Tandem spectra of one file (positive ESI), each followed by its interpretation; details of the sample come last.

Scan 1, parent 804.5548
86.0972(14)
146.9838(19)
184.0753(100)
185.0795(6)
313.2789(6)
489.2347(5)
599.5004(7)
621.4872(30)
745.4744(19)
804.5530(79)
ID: Tentative composition C44H80NNaO8P+. Likely class: Glycerophospholipids. It comes off at 5.9 min.
Peak formulas, by exact mass: 804.5530: precursor; 86.0972: C5H12N+

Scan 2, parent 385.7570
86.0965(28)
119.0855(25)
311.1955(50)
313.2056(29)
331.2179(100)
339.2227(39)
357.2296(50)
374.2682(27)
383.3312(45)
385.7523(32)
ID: By mass alone: 86.0965 C5H12N+. It comes off at 6.0 min.

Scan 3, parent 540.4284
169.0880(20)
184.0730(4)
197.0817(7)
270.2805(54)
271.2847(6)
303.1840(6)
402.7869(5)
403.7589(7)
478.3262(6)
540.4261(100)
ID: Tentative formulas, best first: C31H58NO6+ (46% of fragment height). It comes off at 6.1 min.

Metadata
Organism or sample type: Mus musculus
MS platform: Bruker impact HD (Q-TOF)
Material: fetal brain
Time: embryonic day 17.5
Study: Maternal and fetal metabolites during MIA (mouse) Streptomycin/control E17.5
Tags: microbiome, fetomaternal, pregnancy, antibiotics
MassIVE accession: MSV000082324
